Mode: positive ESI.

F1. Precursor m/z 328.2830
95.081 (37), 100.113 (38), 105.067 (74), 107.085 (37), 109.097 (44), 119.084 (39), 121.099 (46, C9H13+), 125.096 (44, C8H13O+), 128.141 (999, C8H18N+), 129.145 (116), 133.099 (41, C10H13+ (loss of C9H25NO3)), 135.115 (39), 142.157 (92, C9H20N+ (loss of C10H18O3)), 145.095 (43), 147.117 (39), 149.097 (41), 152.059 (59), 153.070 (92), 161.131 (42, C12H17+ (loss of C7H21NO3)), 168.135 (125), 171.120 (51), 182.152 (100, C11H20NO+ (loss of C8H18O2)), 187.143 (34), 200.163 (145, C11H22NO2+ (loss of C8H16O)), 228.088 (36), 233.032 (163), 251.046 (95), 277.210 (70)
Annotation: Best ion formula, uncertain: C19H38NO3+. (p = 0.80). tR 4.9 min.

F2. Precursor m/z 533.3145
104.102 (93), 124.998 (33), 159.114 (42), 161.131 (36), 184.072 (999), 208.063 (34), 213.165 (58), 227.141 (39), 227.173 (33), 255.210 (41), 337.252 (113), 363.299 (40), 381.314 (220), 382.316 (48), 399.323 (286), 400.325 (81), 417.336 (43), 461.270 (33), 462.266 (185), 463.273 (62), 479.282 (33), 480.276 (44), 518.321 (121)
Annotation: Not annotated. tR 4.9 min.

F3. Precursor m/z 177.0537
95.040 (47), 105.070 (42, C8H9+ (loss of C2O3)), 111.043 (62, C6H7O2+ (loss of C4H2O)), 115.045 (35), 118.061 (36), 119.058 (35), 121.031 (330), 123.033 (37), 123.078 (70), 129.069 (40), 131.083 (50), 133.060 (42), 135.091 (63), 136.095 (37), 149.021 (999, C8H5O3+ (loss of C2H4)), 150.022 (128), 159.128 (37)
Annotation: Ion formula C10H9O3+; adduct and structure open. This scan alone may not settle the call. (p = 0.98). tR 4.9 min.
Ranked candidates for C10H10O4 [M+H-H2O]+: Monoethyl phthalate, CCOC(=O)c1ccccc1C(=O)O: 32% | something else: 68%

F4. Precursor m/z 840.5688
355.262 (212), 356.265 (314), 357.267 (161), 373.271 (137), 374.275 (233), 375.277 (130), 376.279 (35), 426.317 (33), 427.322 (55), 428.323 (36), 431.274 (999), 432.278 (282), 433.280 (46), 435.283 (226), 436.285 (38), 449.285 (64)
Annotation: Best ion formula, uncertain: C48H80NaO10+. What was isolated is the M+1 isotope of that ion. (p = 0.85). tR 5.0 min.

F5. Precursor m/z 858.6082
339.266 (76, C24H35O+), 414.298 (999, C26H40NO3+), 415.301 (278), 416.304 (46), 432.308 (208, C26H42NO4+), 433.312 (60), 450.318 (146, C26H44NO5+), 451.322 (39)
Annotation: Best ion formula, uncertain: C50H84NO10+. Another ion of the same compound would help confirm this. (p = 0.54). tR 5.1 min.

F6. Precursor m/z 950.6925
341.282 (32), 413.303 (713, C27H41O3+), 414.305 (214), 415.309 (34), 428.313 (32), 431.313 (839, C27H43O4+), 432.317 (247), 433.319 (38), 449.324 (45, C27H45O5+), 466.296 (503), 467.300 (151), 468.298 (43), 484.361 (999, C27H50NO6+), 485.363 (281), 486.367 (50)
Annotation: Likely formula C27H46O6 ([2M+NH4]+, ion C54H96NO12+). Another ion of the same compound would help confirm this. (p = 0.78). tR 5.2 min.

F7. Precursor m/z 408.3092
133.100 (69, C10H13+), 145.099 (292, C11H13+), 147.114 (125, C11H15+), 149.132 (125, C11H17+), 159.113 (70), 161.131 (110, C12H17+), 173.133 (75, C13H17+), 187.146 (78, C14H19+), 199.147 (138, C15H19+), 201.161 (117, C15H21+), 213.162 (120, C16H21+ (loss of C8H21NO4)), 215.178 (183, C16H23+ (loss of C8H19NO4)), 227.177 (99), 245.149 (90), 247.167 (83, C16H23O2+ (loss of C8H19NO2)), 259.168 (80), 261.182 (81, C17H25O2+ (loss of C7H17NO2)), 309.256 (958, C23H33+ (loss of CH9NO4)), 310.258 (194), 319.242 (114, C24H31+ (loss of H11NO4)), 337.251 (355, C24H33O+ (loss of H9NO3)), 338.254 (101), 355.260 (999, C24H35O2+ (loss of 2 H2O + NH3)), 356.264 (244), 357.276 (115), 373.270 (262, C24H37O3+ (loss of H2O + NH3)), 374.279 (72), 377.315 (80)
Annotation: [M+NH4]+ of C24H38O4; best candidate, uncertain: 12-Ketolithocholic acid, CC(CCC(=O)O)C1CCC2C3CCC4CC(O)CCC4(C)C3CC(=O)C12C. Likely class: Steroids and steroid derivatives. (p = 0.56). tR 5.3 min.
Ranked candidates for C24H38O4 [M+NH4]+: 12-Ketolithocholic acid, CC(CCC(=O)O)C1CCC2C3CCC4CC(O)CCC4(C)C3CC(=O)C12C: 56% | 7beta-Hydroxy-12-oxo-5beta-cholan-24-oic Acid, CC(CCC(=O)O)C1CCC2C3C(O)CC4CCCCC4(C)C3CC(=O)C12C: 7% | 3a,7k-chenodeoxy-cholic-acid, CC(CCC(=O)O)C1CCC2C3C(=O)CC4CC(O)CCC4(C)C3CCC12C: 6% | something else: 31%

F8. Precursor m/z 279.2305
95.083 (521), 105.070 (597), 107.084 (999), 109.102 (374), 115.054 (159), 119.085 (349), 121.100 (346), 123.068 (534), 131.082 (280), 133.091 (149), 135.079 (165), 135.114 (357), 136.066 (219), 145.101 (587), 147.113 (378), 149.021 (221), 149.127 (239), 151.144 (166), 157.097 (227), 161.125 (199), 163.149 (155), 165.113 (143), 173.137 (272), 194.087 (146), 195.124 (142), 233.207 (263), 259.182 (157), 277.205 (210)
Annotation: Best ion formula, uncertain: C18H31O2+. tR 5.3 min.

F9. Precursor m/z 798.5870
309.255 (299, C23H33+), 310.258 (67), 337.249 (138, C24H33O+), 353.245 (39), 355.260 (848, C24H35O2+), 356.264 (203), 357.274 (34), 373.271 (999, C24H37O3+), 374.275 (241), 375.282 (34), 391.282 (641, C24H39O4+), 392.285 (150), 396.343 (32), 409.251 (37), 413.262 (72, C26H37O4+)
Annotation: Best ion formula, uncertain: C48H80NO8+. Another ion of the same compound would help confirm this. (p = 0.68). tR 5.4 min.

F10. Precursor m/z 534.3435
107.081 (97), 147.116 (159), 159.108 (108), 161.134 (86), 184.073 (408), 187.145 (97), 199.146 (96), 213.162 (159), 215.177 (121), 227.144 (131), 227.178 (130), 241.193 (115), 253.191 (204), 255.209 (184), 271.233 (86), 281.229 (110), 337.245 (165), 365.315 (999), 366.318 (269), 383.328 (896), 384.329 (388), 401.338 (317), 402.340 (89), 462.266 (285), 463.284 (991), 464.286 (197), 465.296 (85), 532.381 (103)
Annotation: Low-mass fragments fit 147.116 C11H15+. tR 5.5 min.

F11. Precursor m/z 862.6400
337.251 (74, C24H33O+), 369.276 (999, C25H37O2+), 370.280 (274), 371.282 (36), 387.287 (976, C25H39O3+), 388.290 (248), 389.292 (37), 405.298 (115, C25H41O4+), 406.301 (32), 423.308 (35), 440.334 (123, C25H46NO5+), 441.339 (34)
Annotation: Best ion formula, uncertain: C50H88NO10+. Another ion of the same compound would help confirm this. (p = 0.80). tR 5.7 min.

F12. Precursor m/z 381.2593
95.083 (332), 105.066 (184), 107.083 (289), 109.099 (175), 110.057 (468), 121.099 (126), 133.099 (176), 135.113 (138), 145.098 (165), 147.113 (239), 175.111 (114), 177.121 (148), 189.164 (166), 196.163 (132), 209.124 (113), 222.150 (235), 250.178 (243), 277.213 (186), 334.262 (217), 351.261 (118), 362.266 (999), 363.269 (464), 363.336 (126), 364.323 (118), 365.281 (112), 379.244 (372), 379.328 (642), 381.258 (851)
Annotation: Best ion formula, uncertain: C20H38NaO5+. Another ion of the same compound would help confirm this. tR 5.7 min.

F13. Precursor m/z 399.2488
98.983 (559, H4O4P+), 121.100 (78, C9H13+), 124.999 (143, C2H6O4P+), 129.067 (81, C10H9+), 133.093 (138), 135.114 (313, C10H15+), 143.008 (227, C2H8O5P+), 145.101 (106, C11H13+), 147.117 (177, C11H15+), 149.128 (98), 159.116 (297, C12H15+), 161.132 (111, C12H17+), 163.143 (86), 175.147 (154, C13H19+), 187.145 (75, C14H19+), 195.138 (150, C12H19O2+), 199.071 (999, C6H16O5P+), 199.143 (80), 200.076 (107), 201.129 (120), 201.165 (205), 215.173 (107), 241.189 (77), 299.160 (153, C12H28O6P+ (loss of C6H12O)), 357.275 (134), 358.286 (89), 397.265 (154), 397.303 (150)
Annotation: [M+H]+ of C18H39O7P; best candidate, uncertain: Tri(butoxyethyl)phosphate, CCCCOCCOP(=O)(OCCOCCCC)OCCOCCCC. (p = 0.58). tR 5.7 min.
Ranked candidates for C18H39O7P [M+H]+: Tri(butoxyethyl)phosphate, CCCCOCCOP(=O)(OCCOCCCC)OCCOCCCC: 63% | tris[1-(2-methylpropoxy)ethyl] phosphate, CC(C)COC(C)OP(=O)(OC(C)OCC(C)C)OC(C)OCC(C)C: 14% | something else: 23%

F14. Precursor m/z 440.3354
115.074 (53, C6H11O2+), 133.102 (48), 145.100 (89, C11H13+), 154.118 (74), 159.115 (66, C12H15+), 161.129 (75), 172.129 (61), 173.134 (60), 185.131 (82, C14H17+), 199.146 (122, C15H19+), 209.132 (58, C16H17+), 213.162 (160, C16H21+), 215.179 (52, C16H23+), 227.145 (147), 227.179 (103, C17H23+), 241.192 (63, C18H25+ (loss of C7H21NO5)), 254.201 (50), 261.182 (51), 275.198 (50), 319.241 (122), 337.250 (144, C24H33O+ (loss of CH13NO4)), 367.300 (76), 369.277 (999, C25H37O2+ (loss of H9NO3)), 370.277 (291), 387.287 (99, C25H39O3+ (loss of 2 H2O + NH3)), 405.346 (73), 406.349 (51), 438.392 (53)
Annotation: Likely Cholic Acid, Methyl Ester, COC(=O)CCC(C)C1CCC2C3C(O)CC4CC(O)CCC4(C)C3CC(O)C12C or a close isomer (C25H42O5, [M+NH4]+). Likely class: Steroids and steroid derivatives. (p = 0.84). tR 5.8 min.
Ranked candidates for C25H42O5 [M+NH4]+: Cholic Acid, Methyl Ester, COC(=O)CCC(C)C1CCC2C3C(O)CC4CC(O)CCC4(C)C3CC(O)C12C: 9% | COC(=O)CCC(C)C1CC(O)C2C3C(O)CC4CC(O)CCC4(C)C3CCC12C: 6% | something else: 85%

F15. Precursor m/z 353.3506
95.085 (56, C7H11+), 105.067 (60, C8H9+), 107.080 (46), 109.100 (52, C8H13+), 119.082 (45), 121.097 (61), 123.115 (36), 133.097 (60), 135.115 (61, C10H15+), 147.114 (64, C11H15+), 149.128 (62), 161.134 (61), 177.166 (33), 187.147 (40), 199.147 (38), 213.165 (34), 215.180 (42), 265.252 (60, C18H33O+ (loss of C4H12N2)), 291.232 (38), 293.244 (44), 336.263 (78), 336.323 (999, C22H42NO+ (loss of NH3)), 337.269 (31), 337.327 (241), 338.337 (35), 351.249 (81), 351.303 (54), 353.350 (161, precursor)
Annotation: Likely the lipid FA 18:1 amide of putrescine (C22H44N2O, [M+H]+). (p = 0.74). tR 5.8 min.

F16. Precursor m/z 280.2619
95.084 (999, C7H11+ (loss of C11H23NO)), 97.064 (86, C6H9O+ (loss of C12H25N)), 97.100 (107, C7H13+ (loss of C11H21NO)), 100.076 (184, C5H10NO+ (loss of C13H24)), 105.067 (516), 107.085 (526, C8H11+ (loss of C10H23NO)), 108.089 (90), 109.101 (482, C8H13+ (loss of C10H21NO)), 110.101 (109), 114.088 (159), 119.083 (272), 121.098 (212), 123.116 (216, C9H15+ (loss of C9H19NO)), 133.101 (364, C10H13+ (loss of C8H21NO)), 135.094 (108), 135.117 (351, C10H15+ (loss of C8H19NO)), 136.118 (81), 145.097 (120), 147.112 (230), 149.018 (85), 153.126 (81, C10H17O+ (loss of C8H17N)), 163.114 (136), 163.147 (101, C12H19+ (loss of C6H15NO)), 177.123 (89), 203.169 (98), 245.219 (100), 261.222 (100), 263.239 (125)
Annotation: Tentatively the lipid FA 18:2 amide (C18H33NO, [M+H]+). (p = 0.61). tR 5.8 min.

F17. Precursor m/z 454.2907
95.087 (137), 105.064 (85), 107.083 (157, C8H11+), 109.098 (89), 121.094 (82), 131.082 (103), 155.008 (140, C3H8O5P+), 159.121 (92), 163.147 (145, C12H19+), 177.155 (126), 184.073 (117), 185.127 (116), 191.180 (155, C14H23+), 201.169 (103), 203.175 (179), 217.162 (91), 243.205 (114), 254.208 (107, C15H28NO2+), 255.212 (83), 282.278 (208, C18H36NO+ (loss of C3H9O6P)), 283.266 (102), 313.269 (999, C19H37O3+ (loss of C2H8NO4P)), 314.276 (289), 383.329 (164), 411.360 (87), 419.364 (326), 420.360 (146), 452.347 (110)
Annotation: Best ion formula, uncertain: C21H45NO7P+. (p = 0.59). tR 5.9 min.

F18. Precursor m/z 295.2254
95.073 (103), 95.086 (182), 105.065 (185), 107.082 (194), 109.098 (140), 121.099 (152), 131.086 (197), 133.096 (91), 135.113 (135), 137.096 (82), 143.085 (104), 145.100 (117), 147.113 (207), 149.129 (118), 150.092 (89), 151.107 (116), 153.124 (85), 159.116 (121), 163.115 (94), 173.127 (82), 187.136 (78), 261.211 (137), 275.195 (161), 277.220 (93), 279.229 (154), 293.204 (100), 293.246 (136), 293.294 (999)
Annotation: Best ion formula, uncertain: C18H31O3+. Some main peaks are unassigned, so the spectrum may be mixed. tR 6.0 min.

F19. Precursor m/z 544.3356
97.095 (49), 104.103 (92), 107.079 (37), 109.099 (37), 121.099 (46), 123.113 (36), 124.997 (37), 133.098 (43), 135.112 (126), 146.980 (999, C2H5NaO4P+), 149.124 (40), 151.079 (36), 163.147 (40), 164.990 (68), 184.073 (546), 185.073 (39), 188.006 (38), 199.145 (38), 265.249 (38), 339.288 (790), 340.292 (182), 341.286 (43), 361.273 (58, C23H37O3+ (loss of C3H15NNaO4P)), 483.249 (44), 485.266 (413), 486.267 (148), 487.270 (41), 544.330 (138, precursor)
Annotation: Likely formula C26H52NO7P ([M+Na]+, ion C26H52NNaO7P+). Likely class: Glycerophospholipids. (p = 0.92). tR 6.0 min.

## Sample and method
Source given for the study: animalia
Acquired on: maXis
Preparation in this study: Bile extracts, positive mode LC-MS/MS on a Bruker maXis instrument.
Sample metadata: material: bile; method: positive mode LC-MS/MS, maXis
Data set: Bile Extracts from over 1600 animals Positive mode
Tags: Bile Acids, Animals, Bile Salts
